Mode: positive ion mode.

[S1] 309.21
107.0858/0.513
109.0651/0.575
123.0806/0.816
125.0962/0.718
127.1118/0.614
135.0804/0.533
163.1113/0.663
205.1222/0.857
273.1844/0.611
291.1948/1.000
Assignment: By mass alone: 109.0651 C7H9O+, 107.0858 C8H11+. Formula: undetermined. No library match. It comes off at 3.3 min.

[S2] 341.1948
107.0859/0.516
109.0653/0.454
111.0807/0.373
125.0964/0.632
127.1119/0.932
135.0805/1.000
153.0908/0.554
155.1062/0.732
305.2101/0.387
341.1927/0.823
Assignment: By mass alone: 135.0805 C9H11O+, 127.1119 C8H15O+, 125.0964 C8H13O+, 111.0807 C7H11O+, 109.0653 C7H9O+, 107.0859 C8H11+. Formula: undetermined. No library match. It comes off at 3.4 min.

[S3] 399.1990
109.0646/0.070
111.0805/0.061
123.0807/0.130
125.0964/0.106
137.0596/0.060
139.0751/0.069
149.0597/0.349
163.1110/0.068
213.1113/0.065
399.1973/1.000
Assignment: By mass alone: 125.0964 C8H13O+, 123.0807 C8H11O+, 111.0805 C7H11O+. Formula: undetermined. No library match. It comes off at 3.4 min.

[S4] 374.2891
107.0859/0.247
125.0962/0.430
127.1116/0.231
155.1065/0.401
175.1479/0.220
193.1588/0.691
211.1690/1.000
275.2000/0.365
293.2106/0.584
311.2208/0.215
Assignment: By mass alone: 125.0962 C8H13O+, 107.0859 C8H11+. Formula: undetermined. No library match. It comes off at 3.4 min.

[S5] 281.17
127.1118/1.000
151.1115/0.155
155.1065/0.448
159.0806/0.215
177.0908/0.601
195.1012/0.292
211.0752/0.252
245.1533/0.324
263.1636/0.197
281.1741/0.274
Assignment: By mass alone: 127.1118 C8H15O+. Formula: undetermined. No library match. It comes off at 3.4 min.

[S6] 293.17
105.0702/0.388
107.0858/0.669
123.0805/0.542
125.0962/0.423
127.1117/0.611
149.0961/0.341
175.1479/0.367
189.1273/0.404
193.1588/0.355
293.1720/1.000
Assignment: By mass alone: 125.0962 C8H13O+, 123.0805 C8H11O+, 107.0858 C8H11+, 105.0702 C8H9+. Formula: undetermined. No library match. It comes off at 3.4 min.

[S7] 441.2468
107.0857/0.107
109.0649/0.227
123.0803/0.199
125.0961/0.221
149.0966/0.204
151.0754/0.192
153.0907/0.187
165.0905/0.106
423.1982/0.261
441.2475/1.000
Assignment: By mass alone: 149.0966 C10H13O+, 125.0961 C8H13O+, 109.0649 C7H9O+, 107.0857 C8H11+. Formula: undetermined. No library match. It comes off at 3.4 min.

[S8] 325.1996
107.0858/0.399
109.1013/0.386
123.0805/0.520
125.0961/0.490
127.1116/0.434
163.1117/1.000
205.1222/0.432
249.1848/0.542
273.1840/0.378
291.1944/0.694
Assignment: By mass alone: 125.0961 C8H13O+, 123.0805 C8H11O+, 109.1013 C8H13+, 107.0858 C8H11+. Formula: undetermined. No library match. It comes off at 3.4 min.

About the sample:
Listed for the study as a whole: Homo sapiens, Felis catus
Mass spectrometer: qExactive
Extract: 70% methanol swab extract
Method: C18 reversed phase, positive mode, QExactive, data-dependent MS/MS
Data set: Fermentation Festival Samples GNPS
Repository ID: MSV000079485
